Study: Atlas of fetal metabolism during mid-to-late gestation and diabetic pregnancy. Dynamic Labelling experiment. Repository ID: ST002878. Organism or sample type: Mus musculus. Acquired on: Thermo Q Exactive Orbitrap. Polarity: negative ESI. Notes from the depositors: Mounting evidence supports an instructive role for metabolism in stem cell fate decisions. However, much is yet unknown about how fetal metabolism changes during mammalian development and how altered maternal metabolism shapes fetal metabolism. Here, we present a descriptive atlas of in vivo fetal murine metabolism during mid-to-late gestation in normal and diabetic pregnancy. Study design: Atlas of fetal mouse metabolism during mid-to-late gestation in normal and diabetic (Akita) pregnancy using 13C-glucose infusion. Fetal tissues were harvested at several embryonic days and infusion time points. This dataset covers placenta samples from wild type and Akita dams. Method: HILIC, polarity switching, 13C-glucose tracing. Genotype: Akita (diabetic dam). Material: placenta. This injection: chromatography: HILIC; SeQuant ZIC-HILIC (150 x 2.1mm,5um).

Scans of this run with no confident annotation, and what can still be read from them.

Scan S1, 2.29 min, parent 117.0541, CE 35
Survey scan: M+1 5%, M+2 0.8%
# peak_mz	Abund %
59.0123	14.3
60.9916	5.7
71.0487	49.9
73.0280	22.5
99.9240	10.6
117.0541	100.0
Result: Losses from the precursor: CH2O2 to 71.0487, C4H8 to 60.9916.

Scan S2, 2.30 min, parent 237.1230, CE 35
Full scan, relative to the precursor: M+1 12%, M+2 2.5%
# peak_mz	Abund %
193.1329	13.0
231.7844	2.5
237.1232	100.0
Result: Ion formula probably C12H17N2O3-. This scan alone may not settle the call.

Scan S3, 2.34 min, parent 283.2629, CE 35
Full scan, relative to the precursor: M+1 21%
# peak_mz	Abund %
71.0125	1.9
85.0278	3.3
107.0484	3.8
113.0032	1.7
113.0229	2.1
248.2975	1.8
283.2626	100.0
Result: Ion formula probably C18H35O2-.

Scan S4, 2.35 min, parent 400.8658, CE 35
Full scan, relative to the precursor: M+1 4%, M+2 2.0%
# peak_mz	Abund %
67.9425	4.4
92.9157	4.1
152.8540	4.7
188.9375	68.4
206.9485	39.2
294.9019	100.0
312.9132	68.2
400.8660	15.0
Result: Reads as inorganic or metal-containing ion.

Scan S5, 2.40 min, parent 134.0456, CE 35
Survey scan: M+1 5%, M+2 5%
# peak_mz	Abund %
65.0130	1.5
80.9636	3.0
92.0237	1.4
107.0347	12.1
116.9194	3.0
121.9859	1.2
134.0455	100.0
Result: Losses from the precursor: HCN to 107.0347. Fragments with one fitting formula: 107.0347 C3H7O4-. Formula candidates: C4H8NO4- (score 0.33, explains 33%).

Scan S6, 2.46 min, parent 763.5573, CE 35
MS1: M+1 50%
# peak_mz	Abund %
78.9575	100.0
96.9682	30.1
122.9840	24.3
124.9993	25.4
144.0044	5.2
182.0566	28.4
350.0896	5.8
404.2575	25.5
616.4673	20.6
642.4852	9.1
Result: Ion formula probably C40H80N2O9P-.

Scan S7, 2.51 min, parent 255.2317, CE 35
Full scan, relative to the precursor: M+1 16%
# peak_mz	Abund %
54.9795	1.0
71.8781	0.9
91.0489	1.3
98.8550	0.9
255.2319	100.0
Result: Ion formula probably C16H31O2-.

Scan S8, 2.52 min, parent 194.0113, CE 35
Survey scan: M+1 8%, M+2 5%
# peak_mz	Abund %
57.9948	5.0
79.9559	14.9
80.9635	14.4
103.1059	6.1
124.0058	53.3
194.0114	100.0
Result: Reads as calcium adduct ion (CaC5H9NO3Na-).

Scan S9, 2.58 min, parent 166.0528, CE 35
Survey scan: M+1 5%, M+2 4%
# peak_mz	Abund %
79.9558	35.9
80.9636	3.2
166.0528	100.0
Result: Composition C5H12NO3S-; not identified further. This scan alone may not settle the call.

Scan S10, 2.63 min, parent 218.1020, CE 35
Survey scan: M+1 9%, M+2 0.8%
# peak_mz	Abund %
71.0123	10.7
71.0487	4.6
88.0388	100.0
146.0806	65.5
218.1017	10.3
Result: Best structure, with high confidence: pantothenic acid, CC(C)(CO)C(O)C(=O)NCCC(=O)O (C9H17NO5, [M-H]-).

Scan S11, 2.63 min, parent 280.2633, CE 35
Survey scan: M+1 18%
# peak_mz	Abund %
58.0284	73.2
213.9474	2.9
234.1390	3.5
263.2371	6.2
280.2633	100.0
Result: Composition C18H34NO-; not identified further.

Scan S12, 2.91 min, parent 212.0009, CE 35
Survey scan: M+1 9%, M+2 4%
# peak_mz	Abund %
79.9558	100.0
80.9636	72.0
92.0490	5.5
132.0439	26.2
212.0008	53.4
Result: Composition C8H6NO4S-; not identified further. This scan alone may not settle the call. Some main peaks are unassigned, so the spectrum may be mixed.

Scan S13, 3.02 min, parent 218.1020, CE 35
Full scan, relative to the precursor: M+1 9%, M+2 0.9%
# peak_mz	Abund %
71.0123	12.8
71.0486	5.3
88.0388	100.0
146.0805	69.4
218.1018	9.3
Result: Best structure, with high confidence: pantothenic acid, CC(C)(CO)C(O)C(=O)NCCC(=O)O (C9H17NO5, [M-H]-).

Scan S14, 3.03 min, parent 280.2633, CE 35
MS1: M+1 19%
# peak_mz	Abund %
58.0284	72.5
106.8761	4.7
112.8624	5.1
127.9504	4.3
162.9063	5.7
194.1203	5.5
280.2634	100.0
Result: Ion formula probably C18H34NO-.

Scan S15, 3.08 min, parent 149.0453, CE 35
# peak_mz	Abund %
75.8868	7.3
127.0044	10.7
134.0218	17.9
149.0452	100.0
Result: Ion formula probably C5H9O5-. The spectrum may be mixed.

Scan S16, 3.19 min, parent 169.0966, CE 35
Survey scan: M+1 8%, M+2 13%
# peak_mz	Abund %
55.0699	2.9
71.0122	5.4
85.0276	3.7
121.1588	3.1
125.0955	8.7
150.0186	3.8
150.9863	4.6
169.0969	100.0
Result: Ion formula probably C8H13N2O2-. This ion alone may not settle the call.

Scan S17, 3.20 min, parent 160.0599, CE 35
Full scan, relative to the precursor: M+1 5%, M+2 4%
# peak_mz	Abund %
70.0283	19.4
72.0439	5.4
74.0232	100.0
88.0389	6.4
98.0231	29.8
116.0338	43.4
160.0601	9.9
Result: [M-H]- of C6H11NO4, probably N-acetyl-threonine, CC(=O)NC(C(=O)O)C(C)O. Some main peaks are unassigned, so the spectrum may be mixed.

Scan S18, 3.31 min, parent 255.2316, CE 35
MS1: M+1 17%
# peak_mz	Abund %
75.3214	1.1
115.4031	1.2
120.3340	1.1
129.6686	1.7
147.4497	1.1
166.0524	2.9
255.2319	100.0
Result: Composition C16H31O2-; not identified further. This scan alone may not settle the call.

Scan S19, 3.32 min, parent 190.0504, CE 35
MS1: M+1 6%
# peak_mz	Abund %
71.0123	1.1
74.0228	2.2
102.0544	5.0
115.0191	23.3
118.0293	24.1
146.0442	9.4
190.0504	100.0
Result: Ion formula probably C10H8NO3-.
Peak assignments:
118.0293: C7H4NO- loss of C3H4O2
190.0504: precursor

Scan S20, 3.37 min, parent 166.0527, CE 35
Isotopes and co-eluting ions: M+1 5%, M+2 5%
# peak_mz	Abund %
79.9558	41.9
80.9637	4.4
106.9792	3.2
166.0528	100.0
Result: Reads as inorganic or metal-containing ion. This scan alone may not settle the call.

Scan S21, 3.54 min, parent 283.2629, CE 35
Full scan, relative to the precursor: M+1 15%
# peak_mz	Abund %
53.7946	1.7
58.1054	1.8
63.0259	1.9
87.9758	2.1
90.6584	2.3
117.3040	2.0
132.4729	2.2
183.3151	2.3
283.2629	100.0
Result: Composition C18H35O2-; not identified further. This scan alone may not settle the call.

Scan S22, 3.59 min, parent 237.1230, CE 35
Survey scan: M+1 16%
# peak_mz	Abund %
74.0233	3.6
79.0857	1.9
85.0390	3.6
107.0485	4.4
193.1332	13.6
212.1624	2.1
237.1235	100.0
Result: Composition C12H17N2O3-; not identified further. This scan alone may not settle the call.

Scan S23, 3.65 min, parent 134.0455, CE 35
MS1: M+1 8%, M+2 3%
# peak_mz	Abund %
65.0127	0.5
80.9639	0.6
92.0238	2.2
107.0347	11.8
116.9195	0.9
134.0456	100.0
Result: Losses from the precursor: HCN to 107.0347. Fragments with one fitting formula: 107.0347 C3H7O4-. Formula candidates: C4H8NO4- (score 0.58, explains 56%). Top candidate: [M-H]- of C4H9NO4.

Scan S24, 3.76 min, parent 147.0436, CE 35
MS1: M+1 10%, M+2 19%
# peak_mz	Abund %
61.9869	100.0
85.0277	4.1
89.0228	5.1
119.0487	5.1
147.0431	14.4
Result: Composition C9H7O2-; not identified further. Some main peaks are unassigned, so the spectrum may be mixed.

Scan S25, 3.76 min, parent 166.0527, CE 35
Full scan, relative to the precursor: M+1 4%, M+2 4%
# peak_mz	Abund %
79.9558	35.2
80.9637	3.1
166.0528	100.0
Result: Reads as inorganic or metal-containing ion. This scan alone may not settle the call.

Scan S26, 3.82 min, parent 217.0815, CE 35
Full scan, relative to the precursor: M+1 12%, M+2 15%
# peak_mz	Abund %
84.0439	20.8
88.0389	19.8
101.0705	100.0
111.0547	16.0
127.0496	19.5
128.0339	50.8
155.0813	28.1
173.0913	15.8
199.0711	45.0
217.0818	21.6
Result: Losses from the precursor: H2O to 199.0711, C5H7NO3 to 88.0389.

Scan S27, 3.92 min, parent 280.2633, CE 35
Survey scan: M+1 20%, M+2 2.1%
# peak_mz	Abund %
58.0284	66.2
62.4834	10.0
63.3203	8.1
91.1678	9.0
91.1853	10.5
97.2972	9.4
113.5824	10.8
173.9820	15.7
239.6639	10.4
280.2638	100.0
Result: Ion formula probably C18H34NO-. This scan alone may not settle the call.

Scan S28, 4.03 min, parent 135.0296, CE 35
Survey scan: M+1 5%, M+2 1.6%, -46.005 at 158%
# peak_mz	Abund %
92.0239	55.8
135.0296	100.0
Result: Ion formula probably C4H7O5-. This ion alone may not settle the call.

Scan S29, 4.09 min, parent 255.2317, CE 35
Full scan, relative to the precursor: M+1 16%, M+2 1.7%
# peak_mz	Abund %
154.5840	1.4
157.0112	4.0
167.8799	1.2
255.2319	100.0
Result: Composition C16H31O2-; not identified further. This scan alone may not settle the call.

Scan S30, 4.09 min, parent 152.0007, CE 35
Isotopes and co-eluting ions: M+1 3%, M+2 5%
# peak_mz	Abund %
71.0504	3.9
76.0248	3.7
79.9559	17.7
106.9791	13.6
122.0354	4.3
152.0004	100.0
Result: Losses from the precursor: CH3NO to 106.9791.

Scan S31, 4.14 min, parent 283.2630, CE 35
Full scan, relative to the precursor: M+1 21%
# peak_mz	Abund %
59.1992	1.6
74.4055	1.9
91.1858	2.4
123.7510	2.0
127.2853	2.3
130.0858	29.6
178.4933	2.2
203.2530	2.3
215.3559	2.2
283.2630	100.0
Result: Ion formula probably C18H35O2-. This scan alone may not settle the call.

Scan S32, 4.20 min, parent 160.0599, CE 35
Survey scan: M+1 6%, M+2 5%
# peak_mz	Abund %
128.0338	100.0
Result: Composition C6H10NO4-; not identified further. This scan alone may not settle the call. Some main peaks are unassigned, so the spectrum may be mixed.

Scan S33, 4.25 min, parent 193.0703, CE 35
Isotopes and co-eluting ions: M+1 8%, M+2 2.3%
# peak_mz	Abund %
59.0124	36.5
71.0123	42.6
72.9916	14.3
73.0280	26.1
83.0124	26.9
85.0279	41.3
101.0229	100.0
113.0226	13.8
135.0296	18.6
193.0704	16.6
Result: Ion formula probably C7H13O6-. This spectrum alone may not be enough to confirm it. Some main peaks are unassigned, so the spectrum may be mixed.

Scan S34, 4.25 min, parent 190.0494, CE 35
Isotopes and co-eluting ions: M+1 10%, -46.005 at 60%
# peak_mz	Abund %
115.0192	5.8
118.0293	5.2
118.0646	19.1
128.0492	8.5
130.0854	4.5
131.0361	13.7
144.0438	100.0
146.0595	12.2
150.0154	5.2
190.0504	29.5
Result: Composition C10H8NO3-; not identified further.
